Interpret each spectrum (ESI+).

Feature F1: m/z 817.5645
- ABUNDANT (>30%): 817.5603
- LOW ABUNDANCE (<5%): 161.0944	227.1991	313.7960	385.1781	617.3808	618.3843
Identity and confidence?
The ion is C42H82NaO13+. This ion alone may not settle the call. RT = 684 s

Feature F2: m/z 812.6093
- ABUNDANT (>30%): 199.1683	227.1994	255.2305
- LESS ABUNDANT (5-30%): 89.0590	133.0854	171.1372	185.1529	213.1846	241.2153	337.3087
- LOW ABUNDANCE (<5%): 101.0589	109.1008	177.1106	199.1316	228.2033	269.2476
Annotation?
Likely CCCCCCCCCCCC(=O)OCCOCCOCCOCCOCCOCCOCCOCCOCCOCCOC(=O)CCCCCCCCC or a close isomer (C42H82O13, [M+NH4]+). Likely class: Glycerolipids. Estimated probability 0.72. RT = 684 s.
Chance of each structure for C42H82O13 [M+NH4]+: 0.72 CCCCCCCCCCCC(=O)OCCOCCOCCOCCOCCOCCOCCOCCOCCOCCOC(=O)CCCCCCCCC; 0.28 other
Peak assignments: 89.0590: C4H9O2+; 171.1372: C10H19O2+; 185.1529: C11H21O2+; 199.1683: C12H23O2+; 213.1846: C13H25O2+; 227.1994: C14H27O2+; 241.2153: C15H29O2+; 255.2305: C16H31O2+; 337.3087: C22H41O2+

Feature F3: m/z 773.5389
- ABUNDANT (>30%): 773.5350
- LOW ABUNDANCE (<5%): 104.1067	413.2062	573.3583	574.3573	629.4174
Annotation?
Tentative composition C40H78NaO12+. This ion alone may not settle the call. RT = 685 s

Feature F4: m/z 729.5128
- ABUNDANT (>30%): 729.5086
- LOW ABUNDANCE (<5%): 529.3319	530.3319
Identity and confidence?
Tentatively CCCCCCCCCCCC(=O)OCCOCCOCCOCCOCCOCCOCCOCCOC(=O)CCCCCCCCC or a related isomer (C38H74O11, [M+Na]+). This ion alone may not settle the call. Estimated probability 0.58. RT = 686 s.
Peak assignments: 529.3319: C26H50NaO9+; 729.5086: C38H74NaO11+ (precursor)

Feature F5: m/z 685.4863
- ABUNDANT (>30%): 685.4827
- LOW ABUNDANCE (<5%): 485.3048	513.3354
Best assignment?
Likely formula C36H70O10 ([M+Na]+, ion C36H70NaO10+). Estimated probability 0.75. RT = 688 s.
Chance of each structure for C36H70O10 [M+Na]+: 0.46 CCCCCCCCCCCC(=O)OCCOCCOCCOCCOCCOCCOCCOC(=O)CCCCCCCCC; 0.54 other
Peak assignments: 485.3048: C24H46NaO8+; 513.3354: C26H50NaO8+; 685.4827: C36H70NaO10+ (precursor)

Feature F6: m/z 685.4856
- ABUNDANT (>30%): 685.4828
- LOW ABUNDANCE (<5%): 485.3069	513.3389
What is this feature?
Likely formula C36H70O10 ([M+Na]+, ion C36H70NaO10+). Estimated probability 0.75. RT = 688 s.
Chance of each structure for C36H70O10 [M+Na]+: 0.46 CCCCCCCCCCCC(=O)OCCOCCOCCOCCOCCOCCOCCOC(=O)CCCCCCCCC; 0.54 other
Peak assignments: 485.3069: C24H46NaO8+; 513.3389: C26H50NaO8+; 685.4828: C36H70NaO10+ (precursor)

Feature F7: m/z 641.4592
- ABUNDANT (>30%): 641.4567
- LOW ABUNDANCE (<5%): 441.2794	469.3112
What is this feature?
Likely formula C34H66O9 ([M+Na]+, ion C34H66NaO9+). Estimated probability 0.83. RT = 691 s.
Chance of each structure for C34H66O9 [M+Na]+: 0.43 CCCCCCCCCCCC(=O)OCCOCCOCCOCCOCCOCCOC(=O)CCCCCCCCC; 0.57 other
Peak assignments: 441.2794: C22H42NaO7+; 469.3112: C24H46NaO7+; 641.4567: C34H66NaO9+ (precursor)

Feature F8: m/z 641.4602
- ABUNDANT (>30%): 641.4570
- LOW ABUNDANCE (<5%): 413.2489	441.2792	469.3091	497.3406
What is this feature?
Likely formula C34H66O9 ([M+Na]+, ion C34H66NaO9+). A better scan would help confirm this. Estimated probability 0.77. RT = 692 s.
Chance of each structure for C34H66O9 [M+Na]+: 0.31 CCCCCCCCCCCC(=O)OCCOCCOCCOCCOCCOCCOC(=O)CCCCCCCCC; 0.69 other
Peak assignments: 413.2489: C20H38NaO7+; 441.2792: C22H42NaO7+; 497.3406: C26H50NaO7+; 641.4570: C34H66NaO9+ (precursor)

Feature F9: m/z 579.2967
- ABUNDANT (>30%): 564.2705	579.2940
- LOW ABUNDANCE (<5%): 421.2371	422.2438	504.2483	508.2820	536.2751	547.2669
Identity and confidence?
Likely formula C35H38N4O4 ([M+H]+, ion C35H39N4O4+). Estimated probability 0.71. RT = 693 s.
Chance of each structure for C35H38N4O4 [M+H]+: 0.14 CCC1=C(C)C2=NC1=CC1=C(C)C3=C(O)CC(=C4NC(=C(C)C5=NC(=C2)C(C(C)=O)=C5C)C(C)C4CCC(=O)OC)C3=N1; 0.09 CCC(O)=C1C2=NC(=C1C)C=C1NC(=C3CC(=O)C4=C(C)C(=CC5=NC(=C2)C(C)=C5CC)N=C34)C(CCC(=O)OC)C1C; 0.77 other
Peak assignments: 564.2705: C34H36N4O4+•; 579.2940: C35H39N4O4+ (precursor)

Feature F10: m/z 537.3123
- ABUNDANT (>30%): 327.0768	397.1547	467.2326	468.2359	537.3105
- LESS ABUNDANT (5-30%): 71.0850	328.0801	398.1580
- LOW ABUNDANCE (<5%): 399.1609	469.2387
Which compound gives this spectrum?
Tentatively tris[4-(2-methylbutan-2-yl)phenyl] phosphate, CCC(C)(C)c1ccc(OP(=O)(Oc2ccc(C(C)(C)CC)cc2)Oc2ccc(C(C)(C)CC)cc2)cc1 or a related isomer (C33H45O4P, [M+H]+). Estimated probability 0.50. RT = 700 s.
Chance of each structure for C33H45O4P [M+H]+: 0.42 tris[4-(2-methylbutan-2-yl)phenyl] phosphate, CCC(C)(C)c1ccc(OP(=O)(Oc2ccc(C(C)(C)CC)cc2)Oc2ccc(C(C)(C)CC)cc2)cc1; 0.10 tris[2-(2-methylbutan-2-yl)phenyl] phosphate, CCC(C)(C)c1ccccc1OP(=O)(Oc1ccccc1C(C)(C)CC)Oc1ccccc1C(C)(C)CC; 0.48 other
Peak assignments: 71.0850: C5H11+; 327.0768: C18H16O4P+; 397.1547: C23H26O4P+; 467.2326: C28H36O4P+ (C5H10 lost); 537.3105: C33H46O4P+ (precursor)

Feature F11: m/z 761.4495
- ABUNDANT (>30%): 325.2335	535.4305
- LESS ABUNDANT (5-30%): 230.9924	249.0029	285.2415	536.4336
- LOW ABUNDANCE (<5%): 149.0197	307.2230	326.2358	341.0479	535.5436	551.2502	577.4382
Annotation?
Tentatively the lipid SQDG 28:0 (C37H70O12S, [M+Na]+). Estimated probability 0.69. RT = 730 s.
Peak assignments: 230.9924: C6H8NaO6S+; 249.0029: C6H10NaO7S+; 285.2415: C17H33O3+; 307.2230: C17H32NaO3+; 325.2335: C17H34NaO4+; 535.4305: C31H60NaO5+

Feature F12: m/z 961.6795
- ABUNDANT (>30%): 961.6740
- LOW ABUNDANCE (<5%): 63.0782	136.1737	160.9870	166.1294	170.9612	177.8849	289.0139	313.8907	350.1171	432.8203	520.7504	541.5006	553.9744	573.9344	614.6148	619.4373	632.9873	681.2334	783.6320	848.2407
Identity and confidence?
Tentative composition C50H98NaO15+. This ion alone may not settle the call. RT = 742 s

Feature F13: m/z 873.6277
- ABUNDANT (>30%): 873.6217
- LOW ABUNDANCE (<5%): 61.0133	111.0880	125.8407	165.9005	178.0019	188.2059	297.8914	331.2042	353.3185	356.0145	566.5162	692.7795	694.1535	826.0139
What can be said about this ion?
Tentative composition C46H90NaO13+. This ion alone may not settle the call. RT = 747 s

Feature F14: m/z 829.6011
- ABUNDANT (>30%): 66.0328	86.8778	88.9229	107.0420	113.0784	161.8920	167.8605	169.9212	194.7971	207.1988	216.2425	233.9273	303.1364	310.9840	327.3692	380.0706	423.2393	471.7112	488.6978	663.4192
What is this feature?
Tentative composition C44H86NaO12+. This ion alone may not settle the call. Some main peaks are unassigned, so the spectrum may be mixed. RT = 752 s

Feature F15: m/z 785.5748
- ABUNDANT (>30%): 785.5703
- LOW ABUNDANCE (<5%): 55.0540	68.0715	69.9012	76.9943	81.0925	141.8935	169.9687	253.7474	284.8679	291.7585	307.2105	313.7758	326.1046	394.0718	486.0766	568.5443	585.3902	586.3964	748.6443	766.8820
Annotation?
Tentative composition C42H82NaO11+. This ion alone may not settle the call. RT = 754 s

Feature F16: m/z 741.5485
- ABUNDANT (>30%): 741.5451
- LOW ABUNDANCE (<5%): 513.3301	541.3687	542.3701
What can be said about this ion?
Likely formula C40H78O10 ([M+Na]+, ion C40H78NaO10+). Likely class: Glycerolipids. This ion alone may not settle the call. Estimated probability 0.87. RT = 761 s.
Peak assignments: 541.3687: C28H54NaO8+; 741.5451: C40H78NaO10+ (precursor)

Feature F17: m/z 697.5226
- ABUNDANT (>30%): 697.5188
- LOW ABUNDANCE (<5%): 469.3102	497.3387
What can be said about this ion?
Tentative composition C38H74NaO9+. This ion alone may not settle the call. RT = 764 s

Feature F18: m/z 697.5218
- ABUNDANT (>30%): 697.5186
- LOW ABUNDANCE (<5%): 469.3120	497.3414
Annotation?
Likely formula C38H74O9 ([M+Na]+, ion C38H74NaO9+). Estimated probability 0.79. RT = 766 s.
Chance of each structure for C38H74O9 [M+Na]+: 0.13 CCCCCCCCCCCCCC(=O)OCCOCCOCCOCCOCCOCCOC(=O)CCCCCCCCCCC (in silico); 0.04 CCCCCCCCCCCCCC(=O)OCC(COC(COCCO)COCCO)OC(=O)CCCCCCCCCCCCC; 0.83 other
Peak assignments: 469.3120: C24H46NaO7+; 497.3414: C26H50NaO7+; 697.5186: C38H74NaO9+ (precursor)

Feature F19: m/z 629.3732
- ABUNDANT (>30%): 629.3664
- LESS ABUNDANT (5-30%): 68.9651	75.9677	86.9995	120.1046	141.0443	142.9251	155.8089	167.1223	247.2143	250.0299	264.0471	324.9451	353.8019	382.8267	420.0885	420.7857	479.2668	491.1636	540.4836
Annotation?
The ion is C38H55NaO4P+. This ion alone may not settle the call. RT = 781 s

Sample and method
Source given for the study: environmental samples
Acquired on: LTQ Orbitrap Elite
Material: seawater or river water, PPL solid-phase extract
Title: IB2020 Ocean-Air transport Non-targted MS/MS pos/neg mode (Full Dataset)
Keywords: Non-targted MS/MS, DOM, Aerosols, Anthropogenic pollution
